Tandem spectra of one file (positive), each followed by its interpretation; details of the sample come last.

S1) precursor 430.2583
56.0498 | 111 "C3H6N+"; 102.0550 | 335 "C4H8NO2+"; 157.1014 | 117 "C12H13+"; 159.1191 | 100; 169.1010 | 127 "C13H13+"; 171.1177 | 93 "C13H15+"; 185.1322 | 143 "C14H17+"; 195.1196 | 80; 197.1328 | 130 "C15H17+"; 207.1162 | 79 "C16H15+"; 209.1406 | 83 "C12H19NO2+•"; 239.1809 | 77; 241.1952 | 180 "C18H25+"; 251.1764 | 116; 253.1964 | 92 "C19H25+"; 269.1884 | 78; 286.1812 | 148 "C18H24NO2+"; 324.2374 | 78; 370.2422 | 168; 412.2486 | 161 "C25H34NO4+ (loss of H2O)"; 412.2644 | 91; 430.2574 | 1000 "precursor"
-> Best ion formula, uncertain: C25H36NO5+. Observed at 8.1 min.

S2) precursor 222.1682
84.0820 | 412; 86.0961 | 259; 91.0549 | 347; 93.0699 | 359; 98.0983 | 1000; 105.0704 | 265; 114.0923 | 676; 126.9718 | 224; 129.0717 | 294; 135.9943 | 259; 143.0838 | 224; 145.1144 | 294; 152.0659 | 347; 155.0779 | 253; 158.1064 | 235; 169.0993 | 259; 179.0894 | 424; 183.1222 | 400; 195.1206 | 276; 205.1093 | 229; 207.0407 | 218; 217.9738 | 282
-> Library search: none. No confident formula. Small ions: 86.0961 C5H12N+. Possible markers: 86.0961 (leucine or isoleucine immonium). Observed at 6.8 min.

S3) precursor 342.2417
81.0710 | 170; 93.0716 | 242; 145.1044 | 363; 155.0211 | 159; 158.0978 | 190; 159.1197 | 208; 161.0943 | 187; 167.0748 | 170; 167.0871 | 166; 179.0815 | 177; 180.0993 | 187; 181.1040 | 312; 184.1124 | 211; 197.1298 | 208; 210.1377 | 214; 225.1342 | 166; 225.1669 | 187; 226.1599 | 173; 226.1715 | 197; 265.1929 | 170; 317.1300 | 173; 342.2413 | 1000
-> Best ion formula, uncertain: C22H32NO2+. Much of the strong signal is not assigned to this ion. Observed at 7.8 min.

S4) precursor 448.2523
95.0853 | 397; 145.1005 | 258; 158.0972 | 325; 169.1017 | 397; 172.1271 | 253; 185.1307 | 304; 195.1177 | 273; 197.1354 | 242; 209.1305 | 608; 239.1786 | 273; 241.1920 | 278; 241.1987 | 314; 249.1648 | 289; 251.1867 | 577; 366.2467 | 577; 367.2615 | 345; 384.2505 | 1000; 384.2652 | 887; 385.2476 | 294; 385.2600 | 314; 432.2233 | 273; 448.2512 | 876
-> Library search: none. No confident formula. Small ions: 169.1017 C13H13+, 158.0972 C11H12N+, 145.1005 C11H13+, 95.0853 C7H11+. Observed at 7.5 min.

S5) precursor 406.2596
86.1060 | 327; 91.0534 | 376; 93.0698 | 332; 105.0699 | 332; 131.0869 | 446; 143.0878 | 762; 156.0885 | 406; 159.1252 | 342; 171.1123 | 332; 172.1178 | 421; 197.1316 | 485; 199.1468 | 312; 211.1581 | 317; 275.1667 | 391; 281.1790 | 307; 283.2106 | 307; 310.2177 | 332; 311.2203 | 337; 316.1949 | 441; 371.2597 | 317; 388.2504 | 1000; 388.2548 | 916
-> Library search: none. No confident formula. Precursor loses H2O to 388.2504. Small ions: 105.0699 C8H9+, 93.0698 C7H9+, 91.0534 C7H7+. Possible markers: 91.0534 (benzyl or tropylium). Observed at 7.4 min.

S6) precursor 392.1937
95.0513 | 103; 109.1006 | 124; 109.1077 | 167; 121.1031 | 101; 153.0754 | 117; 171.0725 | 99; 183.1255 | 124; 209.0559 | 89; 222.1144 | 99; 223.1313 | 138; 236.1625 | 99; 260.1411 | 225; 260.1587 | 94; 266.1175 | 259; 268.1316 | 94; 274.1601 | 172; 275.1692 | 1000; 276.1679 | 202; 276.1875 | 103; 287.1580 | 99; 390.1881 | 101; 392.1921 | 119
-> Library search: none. No confident formula. Small ions: 109.1006 C8H13+. Observed at 7.5 min.

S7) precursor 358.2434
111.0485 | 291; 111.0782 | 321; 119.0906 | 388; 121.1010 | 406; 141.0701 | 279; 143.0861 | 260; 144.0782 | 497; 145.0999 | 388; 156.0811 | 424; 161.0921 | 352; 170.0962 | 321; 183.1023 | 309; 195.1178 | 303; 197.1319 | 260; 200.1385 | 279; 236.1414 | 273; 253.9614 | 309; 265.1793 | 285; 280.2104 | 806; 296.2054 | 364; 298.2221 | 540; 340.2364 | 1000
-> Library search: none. No confident formula. Precursor loses C2H4O2 to 298.2221. Small ions: 161.0921 C6H13N2O3+, 156.0811 C11H10N+, 143.0861 C11H11+, 141.0701 C11H9+, 121.1010 C9H13+. Observed at 7.1 min.

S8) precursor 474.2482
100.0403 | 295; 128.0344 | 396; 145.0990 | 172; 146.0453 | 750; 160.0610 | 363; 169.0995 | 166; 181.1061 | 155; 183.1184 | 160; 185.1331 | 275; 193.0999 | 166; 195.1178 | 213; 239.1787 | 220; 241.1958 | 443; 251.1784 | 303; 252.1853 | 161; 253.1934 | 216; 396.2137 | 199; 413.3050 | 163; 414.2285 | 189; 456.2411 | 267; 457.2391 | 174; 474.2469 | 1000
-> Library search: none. Ranked ion formulas (unconfirmed): C21H41NNaO7S+, score 0.43. Precursor loses C2H4O2 to 414.2285. Small ions: 128.0344 C5H6NO3+. Observed at 8.0 min.

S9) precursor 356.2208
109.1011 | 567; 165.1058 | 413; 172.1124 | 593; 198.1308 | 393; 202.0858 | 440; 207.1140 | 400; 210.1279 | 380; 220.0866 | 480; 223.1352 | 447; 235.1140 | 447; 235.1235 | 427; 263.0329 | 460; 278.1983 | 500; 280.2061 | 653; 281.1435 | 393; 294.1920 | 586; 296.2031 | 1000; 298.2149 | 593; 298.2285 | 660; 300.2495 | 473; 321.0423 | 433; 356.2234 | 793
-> Best ion formula, uncertain: C22H30NO3+. Observed at 7.1 min.

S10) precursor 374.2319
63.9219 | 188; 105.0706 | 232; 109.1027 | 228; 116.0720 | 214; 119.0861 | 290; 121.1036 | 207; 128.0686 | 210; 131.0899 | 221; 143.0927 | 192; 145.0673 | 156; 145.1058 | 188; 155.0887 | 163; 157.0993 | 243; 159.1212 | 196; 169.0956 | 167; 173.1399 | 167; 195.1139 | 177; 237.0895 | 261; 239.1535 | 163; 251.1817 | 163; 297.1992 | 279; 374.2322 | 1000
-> Best ion formula, uncertain: C22H32NO4+. Observed at 7.1 min.

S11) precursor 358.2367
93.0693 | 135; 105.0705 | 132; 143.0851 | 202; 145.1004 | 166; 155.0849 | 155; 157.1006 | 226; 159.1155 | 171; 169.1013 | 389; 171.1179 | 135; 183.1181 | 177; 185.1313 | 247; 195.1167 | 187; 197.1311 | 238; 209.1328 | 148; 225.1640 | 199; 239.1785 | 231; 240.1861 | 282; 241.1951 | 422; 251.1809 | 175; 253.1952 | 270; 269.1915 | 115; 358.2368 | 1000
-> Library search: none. Ranked ion formulas (unconfirmed): C22H32NO3+, score 0.90. Top candidate: [M+H]+ of C22H31NO3. Under C22H32NO3+: assigned ions: 269.1915 C19H25O+, 253.1952 C19H25+, 241.1951 C18H25+, 239.1785 C18H23+, 225.1640 C17H21+, 209.1328 C16H17+, 195.1167 C15H15+, 169.1013 C13H13+, 157.1006 C12H13+, 155.0849 C12H11+, 145.1004 C11H13+, 143.0851 C11H11+, 105.0705 C8H9+, 93.0693 C7H9+. Observed at 7.7 min.

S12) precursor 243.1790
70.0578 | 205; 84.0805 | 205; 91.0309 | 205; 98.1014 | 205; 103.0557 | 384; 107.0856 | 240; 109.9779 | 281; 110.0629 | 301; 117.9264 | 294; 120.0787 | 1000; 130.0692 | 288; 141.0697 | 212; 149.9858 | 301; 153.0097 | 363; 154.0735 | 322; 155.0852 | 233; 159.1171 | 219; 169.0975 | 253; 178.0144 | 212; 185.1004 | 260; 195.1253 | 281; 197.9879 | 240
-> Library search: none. No confident formula. Observed at 7.0 min.

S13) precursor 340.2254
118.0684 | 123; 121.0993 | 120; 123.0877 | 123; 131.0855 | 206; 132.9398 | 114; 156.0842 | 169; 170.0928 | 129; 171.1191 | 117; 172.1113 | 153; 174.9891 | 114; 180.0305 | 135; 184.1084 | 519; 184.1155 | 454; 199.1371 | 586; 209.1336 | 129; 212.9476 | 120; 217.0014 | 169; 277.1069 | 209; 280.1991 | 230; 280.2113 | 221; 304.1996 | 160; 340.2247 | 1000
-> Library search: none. No confident formula. Small ions: 172.1113 C12H14N+, 131.0855 C10H11+. Observed at 7.3 min.

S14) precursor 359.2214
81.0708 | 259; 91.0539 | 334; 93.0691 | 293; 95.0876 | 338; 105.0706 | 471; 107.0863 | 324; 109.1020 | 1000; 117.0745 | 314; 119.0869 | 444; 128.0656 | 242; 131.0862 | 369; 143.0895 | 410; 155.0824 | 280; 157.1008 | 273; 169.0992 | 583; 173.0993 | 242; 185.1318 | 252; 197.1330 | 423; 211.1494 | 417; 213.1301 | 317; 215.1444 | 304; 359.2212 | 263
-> Composition C22H31O4+; not identified further. Observed at 8.1 min.

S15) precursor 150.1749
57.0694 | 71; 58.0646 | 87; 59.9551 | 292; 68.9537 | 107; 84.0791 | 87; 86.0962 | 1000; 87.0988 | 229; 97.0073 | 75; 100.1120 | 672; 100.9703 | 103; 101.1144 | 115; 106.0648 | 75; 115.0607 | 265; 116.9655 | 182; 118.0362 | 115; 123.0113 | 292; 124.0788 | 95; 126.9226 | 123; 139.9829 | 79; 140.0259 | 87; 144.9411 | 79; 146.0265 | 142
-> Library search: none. No confident formula. Observed at 7.3 min.

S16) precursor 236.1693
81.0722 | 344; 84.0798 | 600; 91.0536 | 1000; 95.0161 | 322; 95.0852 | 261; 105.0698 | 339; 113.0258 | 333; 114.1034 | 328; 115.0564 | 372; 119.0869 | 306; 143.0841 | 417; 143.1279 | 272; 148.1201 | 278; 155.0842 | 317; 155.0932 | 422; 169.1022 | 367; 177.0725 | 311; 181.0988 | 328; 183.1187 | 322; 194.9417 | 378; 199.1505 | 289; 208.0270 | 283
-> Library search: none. No confident formula. Observed at 6.8 min.

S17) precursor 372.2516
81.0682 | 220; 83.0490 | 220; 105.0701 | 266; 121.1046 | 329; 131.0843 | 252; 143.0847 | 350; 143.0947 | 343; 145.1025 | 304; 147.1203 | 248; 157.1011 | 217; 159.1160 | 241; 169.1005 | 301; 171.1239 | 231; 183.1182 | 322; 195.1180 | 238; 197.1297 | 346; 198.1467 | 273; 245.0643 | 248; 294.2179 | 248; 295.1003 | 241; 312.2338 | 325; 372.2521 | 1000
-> Best ion formula, uncertain: C23H34NO3+. Observed at 7.7 min.

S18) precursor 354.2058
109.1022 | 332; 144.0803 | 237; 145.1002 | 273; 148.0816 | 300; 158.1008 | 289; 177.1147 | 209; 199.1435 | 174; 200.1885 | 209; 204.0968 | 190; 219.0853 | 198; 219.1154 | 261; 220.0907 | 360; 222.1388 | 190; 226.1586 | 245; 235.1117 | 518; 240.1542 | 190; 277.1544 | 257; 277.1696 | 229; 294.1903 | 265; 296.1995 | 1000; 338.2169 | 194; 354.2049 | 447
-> Composition C22H28NO3+; not identified further. Observed at 7.0 min.

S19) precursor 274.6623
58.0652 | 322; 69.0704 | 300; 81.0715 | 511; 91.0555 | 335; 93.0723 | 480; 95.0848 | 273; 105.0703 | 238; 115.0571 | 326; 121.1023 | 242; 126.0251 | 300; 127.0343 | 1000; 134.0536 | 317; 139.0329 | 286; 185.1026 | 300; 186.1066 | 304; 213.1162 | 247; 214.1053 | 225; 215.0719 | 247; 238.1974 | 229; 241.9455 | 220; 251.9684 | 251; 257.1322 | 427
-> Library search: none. No confident formula. Small ions: 69.0704 C5H9+, 58.0652 C3H8N+. Observed at 7.3 min.

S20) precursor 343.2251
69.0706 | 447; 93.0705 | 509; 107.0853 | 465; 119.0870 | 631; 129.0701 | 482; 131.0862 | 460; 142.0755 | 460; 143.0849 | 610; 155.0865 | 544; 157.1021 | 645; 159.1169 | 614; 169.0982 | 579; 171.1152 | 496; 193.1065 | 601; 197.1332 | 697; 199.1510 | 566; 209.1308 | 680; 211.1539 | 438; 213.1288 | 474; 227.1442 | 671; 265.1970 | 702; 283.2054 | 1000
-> Composition C22H31O3+; not identified further. Observed at 8.0 min.

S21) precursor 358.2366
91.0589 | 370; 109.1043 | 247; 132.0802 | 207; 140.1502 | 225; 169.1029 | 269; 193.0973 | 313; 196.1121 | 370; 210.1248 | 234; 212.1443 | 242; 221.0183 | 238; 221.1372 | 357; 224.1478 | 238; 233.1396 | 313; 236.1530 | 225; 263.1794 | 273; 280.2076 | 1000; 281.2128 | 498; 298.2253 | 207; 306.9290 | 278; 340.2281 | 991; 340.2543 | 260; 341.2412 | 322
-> Best ion formula, uncertain: C22H32NO3+. Observed at 6.9 min.

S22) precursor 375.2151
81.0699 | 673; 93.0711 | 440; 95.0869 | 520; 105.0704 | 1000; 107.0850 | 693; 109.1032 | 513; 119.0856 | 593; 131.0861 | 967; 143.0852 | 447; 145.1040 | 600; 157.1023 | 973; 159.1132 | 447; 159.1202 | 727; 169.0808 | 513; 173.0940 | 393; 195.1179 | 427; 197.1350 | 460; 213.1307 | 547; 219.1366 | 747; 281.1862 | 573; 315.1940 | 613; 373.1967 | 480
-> Ion C22H31O5+, likely [M+H]+ of C22H30O5; structure open. Observed at 7.9 min.

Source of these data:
Source: Dictyotales
Acquired on: UHPLC-ESI-MS qTof
Study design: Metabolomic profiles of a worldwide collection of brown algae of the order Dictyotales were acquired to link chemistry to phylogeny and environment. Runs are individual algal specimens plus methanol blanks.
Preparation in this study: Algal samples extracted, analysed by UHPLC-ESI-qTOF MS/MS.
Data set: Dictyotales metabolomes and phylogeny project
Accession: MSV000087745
